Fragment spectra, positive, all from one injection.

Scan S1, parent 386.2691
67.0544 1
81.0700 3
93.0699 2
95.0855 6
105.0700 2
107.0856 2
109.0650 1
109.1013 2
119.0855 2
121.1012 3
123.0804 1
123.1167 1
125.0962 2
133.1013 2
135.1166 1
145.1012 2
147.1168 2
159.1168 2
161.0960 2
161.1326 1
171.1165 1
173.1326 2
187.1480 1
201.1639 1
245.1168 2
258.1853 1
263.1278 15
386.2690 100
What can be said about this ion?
Tentative composition C24H36NO3+. Observed at 320 s.
Assigned peaks: m/z 386.2690 C24H36NO3+ (precursor); m/z 258.1853 C17H24NO+; m/z 245.1168 C15H17O3+; m/z 201.1639 C15H21+; m/z 187.1480 C14H19+; m/z 173.1326 C13H17+; m/z 171.1165 C13H15+; m/z 161.1326 C12H17+; m/z 161.0960 C11H13O+; m/z 159.1168 C12H15+; m/z 147.1168 C11H15+; m/z 145.1012 C11H13+; m/z 135.1166 C10H15+; m/z 133.1013 C10H13+; m/z 125.0962 C8H13O+; m/z 123.1167 C9H15+; m/z 123.0804 C8H11O+; m/z 119.0855 C9H11+; m/z 109.1013 C8H13+; m/z 109.0650 C7H9O+; m/z 107.0856 C8H11+; m/z 105.0700 C8H9+; m/z 95.0855 C7H11+; m/z 93.0699 C7H9+; m/z 81.0700 C6H9+; m/z 67.0544 C5H7+
Structure candidates for C24H35NO3 [M+H]+, most likely first: CC(=O)OC1CCC2(C)C(=CCC3C2CCC2(C)C(C(C)N=O)=C(C)CC32)C1, p=0.05; CC12CCC3C(CC=C4CC(O)CCC43C)C1CC(=CN1CCOCC1)C2=O, p=0.04; Ovatine, C=C1C2CCC3C(CCC4C5(C)CCCC43C3OCCN3C5)(C2)C1OC(C)=O, p=0.03; other, p=0.88

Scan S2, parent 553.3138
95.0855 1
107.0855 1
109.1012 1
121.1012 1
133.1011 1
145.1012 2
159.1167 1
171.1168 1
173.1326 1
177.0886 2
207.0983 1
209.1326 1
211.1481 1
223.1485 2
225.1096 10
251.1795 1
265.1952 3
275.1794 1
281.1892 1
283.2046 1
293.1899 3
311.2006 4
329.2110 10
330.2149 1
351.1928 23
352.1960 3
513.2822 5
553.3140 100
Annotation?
Small ions: 145.1012 C11H13+, 107.0855 C8H11+, 95.0855 C7H11+. Observed at 323 s.

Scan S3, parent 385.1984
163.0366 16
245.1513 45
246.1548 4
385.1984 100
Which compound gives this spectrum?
Likely formula C21H30O5 ([M+Na]+, ion C21H30NaO5+). Observed at 324 s.
Assigned peaks: m/z 385.1984 C21H30NaO5+ (precursor); m/z 245.1513 C14H22NaO2+; m/z 163.0366 C7H8NaO3+
Structure candidates for C21H30O5 [M+Na]+, most likely first: Talarolutin A, CC1CC(=O)C2=C(O1)OC1(C)CCC3C(C)(C)C(O)CC(=O)C3(C)C1C2, p=0.06; CC1CC(=O)C2=C(O1)OC1(C)CCC3(O)C(C)(C)CCC(=O)C3(C)C1C2, p=0.04; other, p=0.90

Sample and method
Sample origin: Alternaria
Instrument: Q Exactive
Extract: ethyl acetate
Material: fungal culture extract
Method: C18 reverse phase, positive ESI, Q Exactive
Time: 3 weeks
Title: Chemical and Genetic Fungal Diversity
